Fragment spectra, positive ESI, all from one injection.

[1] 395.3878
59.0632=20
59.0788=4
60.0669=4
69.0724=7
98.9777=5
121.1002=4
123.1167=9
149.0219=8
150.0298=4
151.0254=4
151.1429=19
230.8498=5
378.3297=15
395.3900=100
Best ion formula, uncertain: C26H51O2+. This scan alone may not settle the call. Retention 3.8 min.

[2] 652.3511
219.1748=2
227.0454=2
271.2044=2
283.1089=4
369.3500=2
383.3305=1
447.7653=2
471.2572=2
523.1947=16
532.3152=4
579.2573=19
592.3002=2
592.3356=4 <C32H52NO5P2+ loss of C2H4O2>
635.3251=100 <C34H53O7P2+ loss of NH3>
Best ion formula, uncertain: C34H56NO7P2+. Retention 3.8 min.

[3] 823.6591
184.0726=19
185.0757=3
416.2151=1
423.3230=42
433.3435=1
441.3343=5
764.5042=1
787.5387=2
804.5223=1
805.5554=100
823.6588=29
Best ion formula, uncertain: C54H88NaO4+. Retention 3.8 min.

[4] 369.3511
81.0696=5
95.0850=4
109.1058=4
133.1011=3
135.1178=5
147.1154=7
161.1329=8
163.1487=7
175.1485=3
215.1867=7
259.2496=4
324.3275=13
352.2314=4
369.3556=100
By mass alone: 163.1487 C12H19+, 161.1329 C12H17+, 135.1178 C10H15+, 133.1011 C10H13+, 95.0850 C7H11+, 81.0696 C6H9+. Retention 3.8 min.

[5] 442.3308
97.0746=2
233.1525=2
281.2505=1
285.1841=2
313.1799=3
315.2307=2
341.2466=15 <C23H33O2+>
351.2328=3
369.2358=2
369.2507=4
382.2626=2
397.3284=2
425.3046=100 <C28H41O3+ loss of NH3>
442.3333=14 <C28H44NO3+ precursor>
Best ion formula, uncertain: C28H44NO3+. This ion alone may not settle the call. Retention 3.8 min.

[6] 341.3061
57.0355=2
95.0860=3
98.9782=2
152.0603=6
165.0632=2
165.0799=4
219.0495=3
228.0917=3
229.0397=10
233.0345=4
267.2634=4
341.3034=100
Best ion formula, uncertain: C21H41O3+. This scan alone may not settle the call. Retention 3.7 min.

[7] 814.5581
184.0735=18 <C5H15NO4P+>
400.3559=1
413.2658=2
414.2732=2
496.3387=1
644.4298=8 <C34H63NO8P+>
778.5400=19 <C44H77NO8P+ loss of 2 H2O>
796.5463=60 <C44H79NO9P+ loss of H2O>
814.5587=100 <C44H81NO10P+ precursor>
Best ion formula, uncertain: C44H81NO10P+. Likely class: Glycerophospholipids. Retention 3.8 min.

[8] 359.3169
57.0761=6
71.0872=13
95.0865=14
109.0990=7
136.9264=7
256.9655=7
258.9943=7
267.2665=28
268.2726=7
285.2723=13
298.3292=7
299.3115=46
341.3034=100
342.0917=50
The ion is C21H43O4+. This scan alone may not settle the call. Retention 3.7 min.

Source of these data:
Run type: pooled QC
Method: reversed phase LC-QTOF
Title: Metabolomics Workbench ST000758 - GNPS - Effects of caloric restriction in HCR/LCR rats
